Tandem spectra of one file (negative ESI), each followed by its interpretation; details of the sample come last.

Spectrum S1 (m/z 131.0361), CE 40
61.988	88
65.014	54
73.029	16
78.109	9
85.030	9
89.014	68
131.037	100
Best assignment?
Possibly a dimer of the ion at 65.014. Precursor loses CH2O2 to 85.030. RT = 588 s

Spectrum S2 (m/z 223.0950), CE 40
82.070	6
124.987	6
143.050	12
155.108	53	C9H15O2- (CHNaO2 lost)
190.025	6
195.099	39	C9H16NaO3- (CO lost)
205.250	7
223.096	100	precursor
What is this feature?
C10H16NaO4-; most likely C10H18O4 as [M+Na-2H]-. No structure assigned. Another ion of the same compound would help confirm this. RT = 592 s

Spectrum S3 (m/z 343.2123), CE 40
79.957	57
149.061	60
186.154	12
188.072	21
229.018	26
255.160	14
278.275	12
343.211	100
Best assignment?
Tentative composition C18H31O6-. RT = 594 s

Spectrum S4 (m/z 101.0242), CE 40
59.013	19	C2H3O2- (C2H2O lost)
61.988	19
62.923	15
72.993	100	C2HO3- (C2H4 lost)
73.029	41	C3H5O2- (CO lost)
98.988	20
101.024	38	precursor
Best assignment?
Tentative composition C4H5O3-. RT = 586 s

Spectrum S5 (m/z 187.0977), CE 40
82.564	23
107.050	39	C7H7O- (C2H8O3 lost)
125.097	100	C8H13O- (CH2O3 lost)
162.739	23
187.099	31	precursor
Best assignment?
C9H15O4-; most likely C9H16O4 as [M-H]-. No structure assigned. A better scan would help confirm this. The spectrum may be mixed. RT = 591 s.
Candidates for C9H16O4 [M-H]-, with the chance of each: Azelaic acid, O=C(O)CCCCCCCC(=O)O (0.29); none of these (0.71)

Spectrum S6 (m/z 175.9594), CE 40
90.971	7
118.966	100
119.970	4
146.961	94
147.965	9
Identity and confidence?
Reads as inorganic or metal-containing ion. RT = 586 s

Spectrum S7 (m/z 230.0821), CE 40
57.034	44	C3H5O-
78.973	44
130.066	49	C9H8N-
140.961	80
156.082	73	C11H10N- (C2H2O3 lost)
156.956	46
158.098	100	C11H12N- (C2O3 lost)
166.065	62	C12H8N- (CH2O2 + H2O lost)
184.951	86
Identity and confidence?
Tentative composition C13H12NO3-. RT = 578 s.
Candidates for C13H13NO3 [M-H]-, with the chance of each: (4,6-Dimethyl-2-oxo-2H-quinolin-1-yl)-acetic acid, Cc1ccc2c(c1)c(C)cc(=O)n2CC(=O)O (0.08); 3-(1-formyl-2H-quinolin-4-yl)propanoic acid, O=CN1CC=C(CCC(=O)O)c2ccccc21 (0.05); CC1(C(=O)O)c2[nH]c3ccccc3c2CC1O (in silico) (0.04); none of these (0.83)

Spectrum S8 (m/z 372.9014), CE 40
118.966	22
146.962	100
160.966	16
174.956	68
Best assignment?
Reads as inorganic or metal-containing ion. RT = 592 s

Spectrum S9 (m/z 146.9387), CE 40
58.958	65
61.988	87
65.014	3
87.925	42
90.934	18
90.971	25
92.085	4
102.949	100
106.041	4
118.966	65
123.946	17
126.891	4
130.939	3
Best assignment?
Reads as inorganic or metal-containing ion. RT = 587 s

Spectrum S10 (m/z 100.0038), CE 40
72.993	45	C2HO3- (HCN lost)
79.740	3
89.499	3
100.004	100	precursor
Which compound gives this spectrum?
Ion formula C3H2NO3-; adduct and structure open. A better scan would help confirm this. RT = 587 s

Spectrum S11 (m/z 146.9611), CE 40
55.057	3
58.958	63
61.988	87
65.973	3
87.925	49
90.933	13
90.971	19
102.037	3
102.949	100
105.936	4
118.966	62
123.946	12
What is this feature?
Reads as inorganic or metal-containing ion. The spectrum may be mixed. RT = 587 s

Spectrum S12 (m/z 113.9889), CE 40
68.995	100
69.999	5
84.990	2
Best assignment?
[M-H]- of C2HF3O2, probably Trifluoroacetic acid, O=C(O)C(F)(F)F. Likely class: Carboxylic acids and derivatives. The selected precursor is its M+1 isotope peak. RT = 586 s

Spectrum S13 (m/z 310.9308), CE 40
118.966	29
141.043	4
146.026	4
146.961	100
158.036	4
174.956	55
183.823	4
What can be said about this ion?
Reads as inorganic or metal-containing ion. RT = 586 s

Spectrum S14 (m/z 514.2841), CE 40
76.948	5
79.957	21
80.965	9	HO3S-
92.084	7
106.981	7	C2H3O3S-
174.956	7
241.047	5
242.129	6
329.914	6
514.284	100	precursor
Annotation?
C26H44NO7S-; most likely C26H45NO7S as [M-H]-. No structure assigned. RT = 577 s.
Candidates for C26H45NO7S [M-H]-, with the chance of each: taurohyocholic acid, CC(CCC(=O)NCCS(=O)(=O)O)C1CCC2C3C(O)C(O)C4CC(O)CCC4(C)C3CCC12C (0.13); CC(CCC(=O)NCCS(=O)(=O)O)C1CCC2C3(O)CCC4CC(O)CCC4(C)C3CC(O)C12C (0.07); none of these (0.80)

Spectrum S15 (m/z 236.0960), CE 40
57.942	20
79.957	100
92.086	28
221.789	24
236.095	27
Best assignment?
C9H18NO4S-; most likely C9H19NO4S as [M-H]-. No structure assigned. A better scan would help confirm this. RT = 587 s.
Candidates for C9H19NO4S [M-H]-, with the chance of each: 3-(cyclohexylamino)-2-hydroxy-1-propanesulfonic acid, O=S(=O)(O)CC(O)CNC1CCCCC1 (0.10); none of these (0.90)

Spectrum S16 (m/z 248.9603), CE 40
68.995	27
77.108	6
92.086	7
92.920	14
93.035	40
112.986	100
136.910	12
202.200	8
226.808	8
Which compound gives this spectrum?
Reads as inorganic or metal-containing ion. A better scan would help confirm this. RT = 583 s

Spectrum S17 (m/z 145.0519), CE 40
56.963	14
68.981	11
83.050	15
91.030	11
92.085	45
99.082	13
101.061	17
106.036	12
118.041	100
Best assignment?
Ion formula C7H5N4-; adduct and structure open. A better scan would help confirm this. RT = 594 s

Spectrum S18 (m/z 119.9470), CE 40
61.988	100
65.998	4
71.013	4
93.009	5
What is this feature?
Reads as inorganic or metal-containing ion. The spectrum may be mixed. RT = 590 s

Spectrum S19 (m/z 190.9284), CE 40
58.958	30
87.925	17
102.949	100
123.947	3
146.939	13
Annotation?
Reads as inorganic or metal-containing ion. RT = 592 s

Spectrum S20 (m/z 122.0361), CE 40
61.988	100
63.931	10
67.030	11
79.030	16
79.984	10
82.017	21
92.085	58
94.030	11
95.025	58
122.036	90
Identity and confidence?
Tentative composition C5H4N3O-. RT = 592 s

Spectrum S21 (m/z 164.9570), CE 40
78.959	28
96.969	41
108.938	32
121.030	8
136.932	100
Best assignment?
Reads as inorganic or metal-containing ion. The spectrum may be mixed. RT = 590 s

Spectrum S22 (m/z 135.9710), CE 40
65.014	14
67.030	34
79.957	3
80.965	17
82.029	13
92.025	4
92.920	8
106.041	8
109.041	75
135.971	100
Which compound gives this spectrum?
C2H2NO4S-; most likely C2H3NO4S as [M-H]-. No structure assigned. The spectrum may be mixed. RT = 591 s

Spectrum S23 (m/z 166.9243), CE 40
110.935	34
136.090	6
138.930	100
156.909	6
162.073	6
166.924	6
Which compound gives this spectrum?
Reads as inorganic or metal-containing ion. RT = 579 s

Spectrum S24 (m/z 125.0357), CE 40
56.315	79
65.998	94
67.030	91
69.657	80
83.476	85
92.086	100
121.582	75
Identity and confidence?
C5H5N2O2-; most likely C5H6N2O2 as [M-H]-. No structure assigned. Some main peaks are unassigned, so the spectrum may be mixed. RT = 594 s

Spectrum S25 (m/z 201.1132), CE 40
68.073	3
88.988	6	C2HO4-
92.082	12
93.005	3
110.970	11
111.082	12	C7H11O- (C3H6O3 lost)
137.097	28	C9H13O- (CH2O2 + H2O lost)
139.113	100	C9H15O- (CH2O3 lost)
157.124	4	C9H17O2- (CO2 lost)
183.103	5	C10H15O3- (H2O lost)
201.113	51	precursor
What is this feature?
C10H17O4-; most likely C10H18O4 as [M-H]-. No structure assigned. Likely class: Fatty Acyls. A better scan would help confirm this. RT = 589 s

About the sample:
Organism or sample type: Canis lupus familiaris
MS platform: Thermo Q Exactive Orbitrap
Preparation in this study: Serum (100 µL) precipitated with 8:1:1 acetonitrile:methanol:acetone, dried, reconstituted in 0.1% formic acid; reversed-phase C18-PFP UHPLC, Q Exactive Orbitrap, positive and negative ESI separate injections.
Run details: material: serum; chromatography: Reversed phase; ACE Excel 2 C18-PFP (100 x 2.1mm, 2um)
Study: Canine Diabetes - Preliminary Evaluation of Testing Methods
